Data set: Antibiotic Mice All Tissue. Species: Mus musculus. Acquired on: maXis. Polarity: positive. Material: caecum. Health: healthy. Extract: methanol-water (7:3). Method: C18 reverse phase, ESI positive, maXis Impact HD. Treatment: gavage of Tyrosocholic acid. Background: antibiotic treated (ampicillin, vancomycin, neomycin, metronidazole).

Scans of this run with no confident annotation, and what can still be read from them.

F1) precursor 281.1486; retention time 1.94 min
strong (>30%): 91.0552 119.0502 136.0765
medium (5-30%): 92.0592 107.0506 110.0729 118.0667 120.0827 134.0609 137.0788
Likely formula C14H20N2O4 ([M+H]+, ion C14H21N2O4+).

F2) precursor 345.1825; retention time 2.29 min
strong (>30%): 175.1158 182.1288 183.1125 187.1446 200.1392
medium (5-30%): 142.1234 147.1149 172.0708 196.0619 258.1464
No confident formula. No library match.

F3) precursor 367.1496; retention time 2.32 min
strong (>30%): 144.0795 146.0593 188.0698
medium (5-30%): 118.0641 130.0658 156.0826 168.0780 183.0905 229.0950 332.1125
Likely 1-beta-D-Glucopyranosyl-L-tryptophan, NC(Cc1cn(C2OC(CO)C(O)C(O)C2O)c2ccccc12)C(=O)O or a close isomer (C17H22N2O7, [M+H]+).
Annotated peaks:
- 118.0641 C8H8N+
- 144.0795 C10H10N+
- 146.0593 C9H8NO+
- 168.0780 C9H12O3+•
- 183.0905 C12H11N2+ (loss of C5H12O7)
- 188.0698 C11H10NO2+ (loss of C6H13NO5)
- 229.0950 C10H15NO5+•
- 332.1125 C17H18NO6+ (loss of H2O + NH3)
Ranked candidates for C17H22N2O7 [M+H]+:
- 0.33 1-beta-D-Glucopyranosyl-L-tryptophan, NC(Cc1cn(C2OC(CO)C(O)C(O)C2O)c2ccccc12)C(=O)O
- 0.25 Tryptophan 2-C-mannoside, NC(Cc1c(C2OC(CO)C(O)C(O)C2O)[nH]c2ccccc12)C(=O)O
- 0.05 NC(Cc1c[nH]c2ccccc12)C(=O)OC1C(O)OC(CO)C(O)C1O
- 0.03 O=C(O)C(Cc1c[nH]c2ccccc12)NC1OC(CO)C(O)C(O)C1O
- 0.34 none of these

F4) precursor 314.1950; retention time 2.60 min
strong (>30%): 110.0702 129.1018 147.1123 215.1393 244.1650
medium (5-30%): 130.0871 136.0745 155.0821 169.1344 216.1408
By mass alone: 147.1123 C6H15N2O2+, 110.0702 C5H8N3+. No confident formula. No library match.

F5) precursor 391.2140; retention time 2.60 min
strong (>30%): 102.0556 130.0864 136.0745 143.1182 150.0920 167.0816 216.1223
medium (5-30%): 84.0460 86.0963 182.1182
By mass alone: 143.1182 C7H15N2O+, 130.0864 C6H12NO2+, 102.0556 C4H8NO2+, 86.0963 C5H12N+. No confident formula. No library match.

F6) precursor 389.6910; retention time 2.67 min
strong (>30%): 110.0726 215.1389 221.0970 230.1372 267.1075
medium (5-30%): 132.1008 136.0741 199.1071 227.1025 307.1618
No confident formula. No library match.

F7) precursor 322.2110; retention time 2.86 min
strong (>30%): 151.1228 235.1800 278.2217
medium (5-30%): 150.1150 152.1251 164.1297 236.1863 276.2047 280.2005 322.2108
Best ion formula, uncertain: C17H28N3O3+. A better scan would help confirm this.
Annotated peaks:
- 151.1228 C9H15N2+ (loss of C8H13NO3)
- 235.1800 C14H23N2O+ (loss of C3H5NO2)
- 276.2047 C16H26N3O+ (loss of CH2O2)
- 278.2217 C16H28N3O+ (loss of CO2)
- 280.2005 C15H26N3O2+ (loss of C2H2O)
- 322.2108 C17H28N3O3+ precursor

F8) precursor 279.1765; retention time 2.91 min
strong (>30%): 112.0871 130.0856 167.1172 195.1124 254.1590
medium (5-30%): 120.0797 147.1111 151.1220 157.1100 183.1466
By mass alone: 151.1220 C9H15N2+. No confident formula. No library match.

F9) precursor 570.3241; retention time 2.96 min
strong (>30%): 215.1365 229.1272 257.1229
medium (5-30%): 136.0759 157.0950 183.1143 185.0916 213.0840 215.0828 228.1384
Best ion formula, uncertain: C25H44N7O8+. A better scan would help confirm this.
Annotated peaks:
- 136.0759 C8H10NO+
- 185.0916 C8H13N2O3+
- 228.1384 C15H18NO+
- 229.1272 C7H15N7O2+•

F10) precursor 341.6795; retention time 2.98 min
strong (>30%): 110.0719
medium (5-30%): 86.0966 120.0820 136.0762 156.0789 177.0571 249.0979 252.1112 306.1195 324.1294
By mass alone: 136.0762 C8H10NO+, 86.0966 C5H12N+. No confident formula. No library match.

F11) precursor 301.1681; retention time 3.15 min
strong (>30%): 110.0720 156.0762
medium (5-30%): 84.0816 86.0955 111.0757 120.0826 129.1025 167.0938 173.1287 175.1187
By mass alone: 129.1025 C6H13N2O+, 86.0955 C5H12N+, 84.0816 C5H10N+. No confident formula. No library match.

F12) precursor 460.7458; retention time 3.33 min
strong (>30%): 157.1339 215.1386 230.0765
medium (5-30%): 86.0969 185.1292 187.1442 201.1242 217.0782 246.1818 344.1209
By mass alone: 157.1339 C8H17N2O+, 86.0969 C5H12N+. No confident formula. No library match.

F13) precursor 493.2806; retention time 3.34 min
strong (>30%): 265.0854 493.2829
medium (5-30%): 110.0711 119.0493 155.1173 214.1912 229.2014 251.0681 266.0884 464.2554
Tentatively O=C1CC2NCCCNCCCCN(CCCN1)C(=O)C1c3c(cccc32)OC1c1ccc(O)cc1 or a related isomer (C28H36N4O4, [M+H]+).
Annotated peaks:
- 110.0711 C5H8N3+
- 119.0493 C8H7O+
- 155.1173 C8H15N2O+
- 214.1912 C11H24N3O+
- 229.2014 C11H25N4O+
- 265.0854 C17H13O3+
- 464.2554 C27H34N3O4+ (loss of CH3N)
- 493.2829 C28H37N4O4+ precursor
Ranked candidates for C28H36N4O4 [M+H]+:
- 0.27 O=C1C2c3cc(ccc3OC2c2ccc(O)cc2)C2CC(O)=NCCCN1CCCCNCCCN2
- 0.15 O=C1CC2NCCCNCCCCN(CCCN1)C(=O)C=Cc1ccc(O)c(c1)Oc1ccc2cc1
- 0.14 O=C1CC2NCCCNCCCCN(CCCN1)C(=O)C1c3c(cccc32)OC1c1ccc(O)cc1
- 0.44 none of these

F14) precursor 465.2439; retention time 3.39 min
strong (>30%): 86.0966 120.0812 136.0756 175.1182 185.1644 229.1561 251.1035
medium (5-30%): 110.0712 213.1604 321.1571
By mass alone: 136.0756 C8H10NO+, 86.0966 C5H12N+. No confident formula. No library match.

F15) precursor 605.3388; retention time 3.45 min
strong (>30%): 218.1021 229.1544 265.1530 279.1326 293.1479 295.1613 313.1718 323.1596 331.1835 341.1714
Likely formula C27H48N4O11 ([M+H]+, ion C27H49N4O11+).
Annotated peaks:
- 218.1021 C9H16NO5+
- 229.1544 C11H21N2O3+
- 265.1530 C14H21N2O3+
- 279.1326 C14H19N2O4+
- 293.1479 C15H21N2O4+
- 295.1613 C10H23N4O6+
- 313.1718 C10H25N4O7+
- 323.1596 C16H23N2O5+
- 341.1714 C16H25N2O6+
